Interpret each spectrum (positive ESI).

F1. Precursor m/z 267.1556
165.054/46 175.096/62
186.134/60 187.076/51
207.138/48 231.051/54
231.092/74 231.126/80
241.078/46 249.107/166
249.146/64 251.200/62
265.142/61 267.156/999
Best ion formula, uncertain: C15H23O4+. A better scan would help confirm this. Eluted at 2.6 min.

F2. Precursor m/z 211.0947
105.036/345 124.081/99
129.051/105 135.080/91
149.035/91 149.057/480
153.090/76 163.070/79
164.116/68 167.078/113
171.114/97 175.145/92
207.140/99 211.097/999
Composition C11H15O4+; not identified further. A better scan would help confirm this. Eluted at 2.6 min.

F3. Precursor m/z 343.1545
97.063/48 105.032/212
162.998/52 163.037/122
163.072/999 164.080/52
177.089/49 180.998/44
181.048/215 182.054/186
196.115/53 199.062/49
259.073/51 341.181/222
Best ion formula, uncertain: C20H23O5+. Much of the strong signal is not assigned to this ion. Eluted at 2.7 min.

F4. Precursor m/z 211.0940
101.059/153 [C5H9O2+] 105.036/116
120.064/124 125.061/169 [C7H9O2+ (loss of C4H6O2)]
125.094/130 [C8H13O+ (loss of C3H2O3)] 149.035/448
149.061/999 [C9H9O2+ (loss of C2H6O2)] 151.078/92
165.124/344 181.083/108
192.065/110 194.117/75
202.992/75 211.095/482 [precursor]
[M+H]+ of C11H14O4, probably 2-(2-Hydroxyethoxy)ethyl benzoate, O=C(OCCOCCO)c1ccccc1. Class: Benzene and substituted derivatives. A better scan would help confirm this. (p = 0.76). Eluted at 2.8 min.
Structure candidates for C11H14O4 [M+H]+, most likely first: 2-(2-Hydroxyethoxy)ethyl benzoate, O=C(OCCOCCO)c1ccccc1 0.76 | none of these 0.24

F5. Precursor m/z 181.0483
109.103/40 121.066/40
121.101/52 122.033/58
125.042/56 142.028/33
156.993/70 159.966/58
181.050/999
Best ion formula, uncertain: C9H9O4+. A better scan would help confirm this. Eluted at 2.7 min.

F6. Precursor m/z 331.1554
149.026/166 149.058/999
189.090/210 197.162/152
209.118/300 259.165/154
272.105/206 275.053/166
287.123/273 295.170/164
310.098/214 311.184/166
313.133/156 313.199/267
Best ion formula, uncertain: C19H23O5+. A better scan would help confirm this. Much of the strong signal is not assigned to this ion. Eluted at 2.9 min.

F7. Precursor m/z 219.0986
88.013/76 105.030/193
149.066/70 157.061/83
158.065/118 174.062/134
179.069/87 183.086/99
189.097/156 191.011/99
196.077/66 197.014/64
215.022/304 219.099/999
Best ion formula, uncertain: C13H15O3+. A better scan would help confirm this. Eluted at 2.8 min.

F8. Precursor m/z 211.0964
99.039/82 100.078/69
105.034/571 [C7H5O+] 149.004/88
149.058/999 [C9H9O2+ (loss of C2H6O2)] 150.069/85
164.118/73 165.122/79
177.085/128 192.090/91
193.100/173 193.130/89
193.157/140 211.098/328 [precursor]
Best ion formula, uncertain: C11H15O4+. (p = 0.53). Eluted at 2.9 min.
Structure candidates for C11H14O4 [M+H]+, most likely first: 2-(2-Hydroxyethoxy)ethyl benzoate, O=C(OCCOCCO)c1ccccc1 0.46 | none of these 0.54

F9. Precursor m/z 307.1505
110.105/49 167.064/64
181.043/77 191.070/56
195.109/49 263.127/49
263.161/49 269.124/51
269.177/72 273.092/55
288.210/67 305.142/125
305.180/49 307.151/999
Neutral losses: CO2 to 263.161. Eluted at 2.8 min.

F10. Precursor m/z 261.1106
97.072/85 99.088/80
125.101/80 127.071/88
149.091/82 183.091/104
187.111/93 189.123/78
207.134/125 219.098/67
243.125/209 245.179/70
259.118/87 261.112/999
Best ion formula, uncertain: C13H18NaO4+. Another ion of the same compound would help confirm this. Eluted at 2.8 min.

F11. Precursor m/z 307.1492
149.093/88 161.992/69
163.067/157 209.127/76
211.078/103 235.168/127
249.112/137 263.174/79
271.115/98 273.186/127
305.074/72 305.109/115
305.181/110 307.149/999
Best ion formula, uncertain: C15H24NaO5+. This spectrum alone may not be enough to confirm it. Eluted at 2.9 min.

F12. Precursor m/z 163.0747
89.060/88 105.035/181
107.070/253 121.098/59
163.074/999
C10H11O2+; most likely C10H10O2 as [M+H]+. No structure assigned. Eluted at 2.9 min.

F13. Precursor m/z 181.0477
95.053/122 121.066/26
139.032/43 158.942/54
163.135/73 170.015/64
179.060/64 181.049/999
Best ion formula, uncertain: C9H9O4+. A better scan would help confirm this. Eluted at 2.9 min.

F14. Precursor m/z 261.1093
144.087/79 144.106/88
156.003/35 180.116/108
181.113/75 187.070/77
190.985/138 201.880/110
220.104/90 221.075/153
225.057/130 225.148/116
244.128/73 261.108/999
Best ion formula, uncertain: C13H18NaO4+. Another ion of the same compound would help confirm this. Eluted at 2.9 min.

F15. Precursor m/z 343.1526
105.034/270 [C7H5O+] 139.069/49
153.054/41 [C8H9O3+] 163.075/999 [C10H11O2+]
164.080/122 181.049/114 [C9H9O4+]
215.022/41 228.101/37
256.091/39 323.152/80
325.106/51 341.070/51
341.129/51 341.203/40
[M+H]+ of C20H22O5; best candidate, uncertain: Di(propylene glycol) dibenzoate, CC(COCC(C)OC(=O)c1ccccc1)OC(=O)c1ccccc1. Class: Benzene and substituted derivatives. (p = 0.52). Eluted at 2.6 min.
Structure candidates for C20H22O5 [M+H]+, most likely first: Di(propylene glycol) dibenzoate, CC(COCC(C)OC(=O)c1ccccc1)OC(=O)c1ccccc1 0.52 | 3-(3-benzoyloxypropoxy)propyl benzoate, O=C(OCCCOCCCOC(=O)c1ccccc1)c1ccccc1 0.08 | 2-(2-benzoyloxypropoxy)propyl benzoate, CC(COC(=O)c1ccccc1)OCC(C)OC(=O)c1ccccc1 0.07 | none of these 0.33

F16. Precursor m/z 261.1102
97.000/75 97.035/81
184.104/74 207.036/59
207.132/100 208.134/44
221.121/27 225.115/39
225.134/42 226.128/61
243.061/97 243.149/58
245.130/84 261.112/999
Composition C13H18NaO4+; not identified further. Another ion of the same compound would help confirm this. Eluted at 2.7 min.

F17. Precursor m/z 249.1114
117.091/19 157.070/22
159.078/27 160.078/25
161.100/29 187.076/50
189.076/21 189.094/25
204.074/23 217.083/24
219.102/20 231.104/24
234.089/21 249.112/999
Best ion formula, uncertain: C14H17O4+. Eluted at 2.9 min.

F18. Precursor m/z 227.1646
99.082/95 [C6H11O+] 107.072/92 [C4H11O3+]
109.107/114 116.061/135
121.030/218 123.078/184
126.085/113 133.103/194 [C10H13+ (loss of C3H10O3)]
149.133/141 [C11H17+ (loss of C2H6O3)] 165.045/359
167.143/288 [C11H19O+ (loss of C2H4O2)] 191.145/324
209.098/116 209.152/999 [C13H21O2+ (loss of H2O)]
Best ion formula, uncertain: C13H23O3+. (p = 0.52). Eluted at 2.8 min.

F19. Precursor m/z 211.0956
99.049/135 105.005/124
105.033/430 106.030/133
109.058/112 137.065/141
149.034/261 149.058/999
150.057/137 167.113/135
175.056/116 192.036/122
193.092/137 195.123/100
Composition C11H15O4+; not identified further. A better scan would help confirm this. Much of the strong signal is not assigned to this ion. Eluted at 2.7 min.

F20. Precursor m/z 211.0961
96.035/88 99.047/158
105.030/390 123.078/84
134.107/87 148.992/97
149.058/999 [C9H9O2+ (loss of C2H6O2)] 150.039/79
150.058/193 152.099/128
163.074/102 [C10H11O2+ (loss of CH4O2)] 179.076/85
191.140/87 211.094/113
[M+H]+ of C11H14O4; best candidate, uncertain: 2-(2-Hydroxyethoxy)ethyl benzoate, O=C(OCCOCCO)c1ccccc1. (p = 0.69). Eluted at 2.9 min.
Structure candidates for C11H14O4 [M+H]+, most likely first: 2-(2-Hydroxyethoxy)ethyl benzoate, O=C(OCCOCCO)c1ccccc1 0.69 | none of these 0.31

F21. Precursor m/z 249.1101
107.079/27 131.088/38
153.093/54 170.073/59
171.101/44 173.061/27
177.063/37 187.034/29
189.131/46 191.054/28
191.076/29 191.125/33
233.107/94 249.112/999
Best ion formula, uncertain: C14H17O4+. A better scan would help confirm this. Eluted at 2.7 min.

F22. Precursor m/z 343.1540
97.033/48 105.033/98 [C7H5O+]
145.059/43 163.026/55
163.073/587 [C10H11O2+] 164.065/74
164.084/44 181.049/999 [C9H9O4+]
182.048/60 183.057/55
199.063/79 325.066/44
341.149/47 341.199/107
Tentatively Di(propylene glycol) dibenzoate, CC(COCC(C)OC(=O)c1ccccc1)OC(=O)c1ccccc1 or a related isomer (C20H22O5, [M+H]+). A better scan would help confirm this. (p = 0.53). Eluted at 2.7 min.
Structure candidates for C20H22O5 [M+H]+, most likely first: Di(propylene glycol) dibenzoate, CC(COCC(C)OC(=O)c1ccccc1)OC(=O)c1ccccc1 0.35 | 2-(2-benzoyloxypropoxy)propyl benzoate, CC(COC(=O)c1ccccc1)OCC(C)OC(=O)c1ccccc1 0.05 | none of these 0.60

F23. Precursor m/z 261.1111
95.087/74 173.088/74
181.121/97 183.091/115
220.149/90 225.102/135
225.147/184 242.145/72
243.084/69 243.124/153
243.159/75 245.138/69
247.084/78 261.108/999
Best ion formula, uncertain: C13H18NaO4+. Another ion of the same compound would help confirm this. Eluted at 2.8 min.

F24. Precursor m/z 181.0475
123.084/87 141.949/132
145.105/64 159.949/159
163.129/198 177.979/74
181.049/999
Best ion formula, uncertain: C9H9O4+. A better scan would help confirm this. Eluted at 2.9 min.

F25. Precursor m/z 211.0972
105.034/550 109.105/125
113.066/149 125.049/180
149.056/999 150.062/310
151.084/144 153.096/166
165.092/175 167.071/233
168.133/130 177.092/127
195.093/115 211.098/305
Composition C11H15O4+; not identified further. A better scan would help confirm this. Much of the strong signal is not assigned to this ion. Eluted at 2.9 min.

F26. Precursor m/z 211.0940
98.994/115 99.050/133
105.005/94 105.035/223 [C7H5O+ benzoyl]
107.044/94 149.017/109
149.060/959 [C9H9O2+ (loss of C2H6O2)] 153.032/124
160.087/98 166.120/100
175.104/98 192.102/103
193.109/124 211.094/999 [precursor]
[M+H]+ of C11H14O4, probably 2-(2-Hydroxyethoxy)ethyl benzoate, O=C(OCCOCCO)c1ccccc1. Class: Benzene and substituted derivatives. A better scan would help confirm this. (p = 0.76). Eluted at 2.7 min.
Structure candidates for C11H14O4 [M+H]+, most likely first: 2-(2-Hydroxyethoxy)ethyl benzoate, O=C(OCCOCCO)c1ccccc1 0.76 | none of these 0.24

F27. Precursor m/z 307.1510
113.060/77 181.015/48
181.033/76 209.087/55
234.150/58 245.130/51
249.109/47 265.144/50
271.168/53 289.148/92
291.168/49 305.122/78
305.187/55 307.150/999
Best ion formula, uncertain: C15H24NaO5+. Another ion of the same compound would help confirm this. Eluted at 2.9 min.

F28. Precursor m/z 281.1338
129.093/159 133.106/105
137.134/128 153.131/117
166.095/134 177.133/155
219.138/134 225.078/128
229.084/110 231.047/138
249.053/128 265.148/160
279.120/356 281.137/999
Fragments with one fitting formula: 137.134 C10H17+. Eluted at 2.6 min.

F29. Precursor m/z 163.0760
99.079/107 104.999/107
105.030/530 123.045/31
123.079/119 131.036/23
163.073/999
Composition C10H11O2+; not identified further. A better scan would help confirm this. Eluted at 2.9 min.

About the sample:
Source given for the study: environmental samples
MS platform: maXis
Setting: temperate forest facility
Method: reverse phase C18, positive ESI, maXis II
Material: soil swab near human cadaver
Treatment: cadaver decomposition
Title: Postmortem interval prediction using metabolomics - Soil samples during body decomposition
